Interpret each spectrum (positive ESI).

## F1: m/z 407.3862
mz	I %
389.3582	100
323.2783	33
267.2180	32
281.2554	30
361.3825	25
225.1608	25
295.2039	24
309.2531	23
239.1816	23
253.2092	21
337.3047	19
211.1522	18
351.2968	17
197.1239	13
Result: No confident formula. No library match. RT = 2888 s

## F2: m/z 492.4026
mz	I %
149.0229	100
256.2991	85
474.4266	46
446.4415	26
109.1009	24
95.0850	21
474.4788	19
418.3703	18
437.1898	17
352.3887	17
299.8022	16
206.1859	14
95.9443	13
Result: By mass alone: 109.1009 C8H13+, 95.0850 C7H11+. No confident formula. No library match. RT = 2902 s

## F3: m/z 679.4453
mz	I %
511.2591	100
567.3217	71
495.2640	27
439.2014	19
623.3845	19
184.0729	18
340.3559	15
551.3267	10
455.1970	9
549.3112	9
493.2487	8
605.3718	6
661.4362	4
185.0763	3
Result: No confident formula. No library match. RT = 2932 s

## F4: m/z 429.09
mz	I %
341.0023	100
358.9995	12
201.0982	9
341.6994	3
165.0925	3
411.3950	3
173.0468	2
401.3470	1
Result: Likely siloxane background ion. A better scan would help confirm this. (p = 0.93). RT = 2960 s

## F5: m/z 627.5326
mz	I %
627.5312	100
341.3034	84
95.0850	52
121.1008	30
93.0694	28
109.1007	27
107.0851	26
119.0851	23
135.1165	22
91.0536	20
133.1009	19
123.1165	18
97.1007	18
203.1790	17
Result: By mass alone: 135.1165 C10H15+, 133.1009 C10H13+, 123.1165 C9H15+, 121.1008 C9H13+, 119.0851 C9H11+, 109.1007 C8H13+, 107.0851 C8H11+, 97.1007 C7H13+, 95.0850 C7H11+, 93.0694 C7H9+, 91.0536 C7H7+. No confident formula. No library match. RT = 2962 s

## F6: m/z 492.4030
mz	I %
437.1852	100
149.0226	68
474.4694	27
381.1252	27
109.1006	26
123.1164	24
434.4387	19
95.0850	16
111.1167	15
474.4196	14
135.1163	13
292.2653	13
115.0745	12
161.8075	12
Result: By mass alone: 135.1163 C10H15+, 123.1164 C9H15+, 111.1167 C8H15+, 109.1006 C8H13+, 95.0850 C7H11+. No confident formula. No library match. RT = 2969 s

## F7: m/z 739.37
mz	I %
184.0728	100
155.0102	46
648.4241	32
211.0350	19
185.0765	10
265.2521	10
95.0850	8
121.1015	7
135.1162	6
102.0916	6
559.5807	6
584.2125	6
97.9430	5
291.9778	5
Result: By mass alone: 135.1162 C10H15+, 121.1015 C9H13+, 102.0916 C5H12NO+, 95.0850 C7H11+. No confident formula. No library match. RT = 2983 s

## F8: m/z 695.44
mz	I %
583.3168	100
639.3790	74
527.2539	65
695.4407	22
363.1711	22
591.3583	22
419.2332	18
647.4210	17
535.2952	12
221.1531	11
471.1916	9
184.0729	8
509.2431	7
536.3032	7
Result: No confident formula. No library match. RT = 2990 s

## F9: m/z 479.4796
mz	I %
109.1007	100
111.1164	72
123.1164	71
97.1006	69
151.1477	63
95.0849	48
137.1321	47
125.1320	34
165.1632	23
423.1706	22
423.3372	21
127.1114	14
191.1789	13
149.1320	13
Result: By mass alone: 165.1632 C12H21+, 151.1477 C11H19+, 149.1320 C11H17+, 137.1321 C10H17+, 127.1114 C8H15O+, 125.1320 C9H17+, 123.1164 C9H15+, 111.1164 C8H15+, 109.1007 C8H13+, 97.1006 C7H13+, 95.0849 C7H11+. No confident formula. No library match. RT = 2997 s

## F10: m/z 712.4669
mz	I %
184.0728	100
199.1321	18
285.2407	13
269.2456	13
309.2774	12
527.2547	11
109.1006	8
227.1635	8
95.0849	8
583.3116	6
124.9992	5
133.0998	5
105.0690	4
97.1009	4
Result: By mass alone: 109.1006 C8H13+, 95.0849 C7H11+. No confident formula. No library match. RT = 2998 s

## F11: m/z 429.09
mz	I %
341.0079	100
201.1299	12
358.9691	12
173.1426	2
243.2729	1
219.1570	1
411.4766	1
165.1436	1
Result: Likely siloxane background ion. A better scan would help confirm this. (p = 0.93). RT = 3031 s

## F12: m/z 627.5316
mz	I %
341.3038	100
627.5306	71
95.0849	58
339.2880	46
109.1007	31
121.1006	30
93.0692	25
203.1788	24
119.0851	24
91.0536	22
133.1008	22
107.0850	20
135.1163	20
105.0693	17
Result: By mass alone: 135.1163 C10H15+, 133.1008 C10H13+, 121.1006 C9H13+, 119.0851 C9H11+, 109.1007 C8H13+, 107.0850 C8H11+, 105.0693 C8H9+, 95.0849 C7H11+, 93.0692 C7H9+, 91.0536 C7H7+. No confident formula. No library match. RT = 3054 s

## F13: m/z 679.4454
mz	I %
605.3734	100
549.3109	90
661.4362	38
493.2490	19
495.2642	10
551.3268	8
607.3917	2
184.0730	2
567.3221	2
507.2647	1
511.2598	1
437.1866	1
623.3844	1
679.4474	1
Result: No confident formula. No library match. RT = 3059 s

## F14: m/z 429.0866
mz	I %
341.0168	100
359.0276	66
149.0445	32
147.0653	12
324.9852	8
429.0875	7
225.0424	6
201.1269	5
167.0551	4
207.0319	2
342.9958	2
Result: Likely siloxane background ion. (p = 0.95). RT = 3091 s

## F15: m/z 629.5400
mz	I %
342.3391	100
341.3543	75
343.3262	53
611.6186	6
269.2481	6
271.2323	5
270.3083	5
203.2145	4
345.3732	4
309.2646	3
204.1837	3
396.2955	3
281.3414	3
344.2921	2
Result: Ion formula probably C41H71O4+. What was isolated is the M+2 isotope of that ion. RT = 3098 s

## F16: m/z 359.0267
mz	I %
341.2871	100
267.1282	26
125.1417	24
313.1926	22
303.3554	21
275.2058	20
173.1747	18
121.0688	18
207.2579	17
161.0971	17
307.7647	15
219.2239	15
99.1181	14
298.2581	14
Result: No confident formula. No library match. RT = 3099 s

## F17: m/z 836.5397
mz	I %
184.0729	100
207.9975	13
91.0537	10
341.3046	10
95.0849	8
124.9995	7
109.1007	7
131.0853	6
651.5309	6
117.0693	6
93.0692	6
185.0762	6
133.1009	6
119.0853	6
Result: By mass alone: 133.1009 C10H13+, 131.0853 C10H11+, 119.0853 C9H11+, 117.0693 C9H9+, 109.1007 C8H13+, 95.0849 C7H11+, 93.0692 C7H9+, 91.0537 C7H7+. No confident formula. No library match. RT = 3122 s

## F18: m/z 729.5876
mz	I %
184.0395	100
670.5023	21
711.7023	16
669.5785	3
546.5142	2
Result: No confident formula. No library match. RT = 3126 s

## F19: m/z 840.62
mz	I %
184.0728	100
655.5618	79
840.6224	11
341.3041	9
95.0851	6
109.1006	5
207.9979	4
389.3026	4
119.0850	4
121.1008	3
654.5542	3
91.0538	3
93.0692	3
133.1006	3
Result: By mass alone: 109.1006 C8H13+, 95.0851 C7H11+. No confident formula. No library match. RT = 3150 s

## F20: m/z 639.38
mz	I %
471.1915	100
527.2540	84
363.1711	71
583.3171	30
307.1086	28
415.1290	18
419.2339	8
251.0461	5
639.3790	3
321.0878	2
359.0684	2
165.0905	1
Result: No confident formula. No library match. RT = 3294 s

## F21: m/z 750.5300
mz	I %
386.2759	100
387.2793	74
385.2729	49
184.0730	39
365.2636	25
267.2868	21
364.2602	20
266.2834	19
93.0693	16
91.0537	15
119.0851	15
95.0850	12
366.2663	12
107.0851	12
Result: By mass alone: 119.0851 C9H11+, 107.0851 C8H11+, 95.0850 C7H11+, 93.0693 C7H9+, 91.0537 C7H7+. No confident formula. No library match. RT = 3295 s

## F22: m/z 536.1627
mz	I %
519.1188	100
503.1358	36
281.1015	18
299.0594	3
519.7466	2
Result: Likely siloxane background ion. A better scan would help confirm this. (p = 0.93). RT = 3328 s

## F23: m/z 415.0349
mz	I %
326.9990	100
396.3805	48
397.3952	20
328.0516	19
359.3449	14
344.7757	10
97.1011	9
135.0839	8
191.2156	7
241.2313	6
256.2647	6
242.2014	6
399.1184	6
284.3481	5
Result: Likely inorganic or metal-containing ion. A better scan would help confirm this. (p = 0.78). RT = 3332 s

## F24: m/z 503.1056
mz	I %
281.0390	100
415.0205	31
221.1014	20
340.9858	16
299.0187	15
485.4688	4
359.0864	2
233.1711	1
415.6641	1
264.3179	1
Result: Likely siloxane background ion. A better scan would help confirm this. (p = 0.93). RT = 3334 s

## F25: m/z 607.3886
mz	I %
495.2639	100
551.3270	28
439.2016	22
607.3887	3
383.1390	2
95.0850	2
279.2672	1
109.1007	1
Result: No confident formula. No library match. RT = 3334 s

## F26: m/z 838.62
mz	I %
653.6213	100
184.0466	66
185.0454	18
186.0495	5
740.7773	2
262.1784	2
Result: Ion formula probably C48H87NO8P+. What was isolated is the M+2 isotope of that ion. (p = 0.68). RT = 3364 s

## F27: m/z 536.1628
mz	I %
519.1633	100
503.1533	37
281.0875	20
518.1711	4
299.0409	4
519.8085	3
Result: Likely siloxane background ion. A better scan would help confirm this. (p = 0.93). RT = 3390 s

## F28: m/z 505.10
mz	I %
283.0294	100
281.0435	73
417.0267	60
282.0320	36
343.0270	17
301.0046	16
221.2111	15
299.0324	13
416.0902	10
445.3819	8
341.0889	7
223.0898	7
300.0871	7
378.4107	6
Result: Likely siloxane background ion. A better scan would help confirm this. (p = 0.93). RT = 3391 s

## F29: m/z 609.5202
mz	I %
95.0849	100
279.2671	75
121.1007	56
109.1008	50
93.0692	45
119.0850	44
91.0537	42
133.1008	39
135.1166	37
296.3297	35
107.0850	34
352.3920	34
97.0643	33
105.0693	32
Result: By mass alone: 135.1166 C10H15+, 133.1008 C10H13+, 121.1007 C9H13+, 119.0850 C9H11+, 109.1008 C8H13+, 107.0850 C8H11+, 105.0693 C8H9+, 97.0643 C6H9O+, 95.0849 C7H11+, 93.0692 C7H9+, 91.0537 C7H7+. No confident formula. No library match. RT = 3392 s

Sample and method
Sample origin: Homo sapiens
Mass spectrometer: LTQ Orbitrap Velos
Preparation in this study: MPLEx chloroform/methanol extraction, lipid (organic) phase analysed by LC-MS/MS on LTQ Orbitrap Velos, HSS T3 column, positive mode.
Extract: MPLEx chloroform phase (lipids)
Method: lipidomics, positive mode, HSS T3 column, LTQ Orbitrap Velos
Treatment: icMERS-CoV infection
Time: 24 h
Material: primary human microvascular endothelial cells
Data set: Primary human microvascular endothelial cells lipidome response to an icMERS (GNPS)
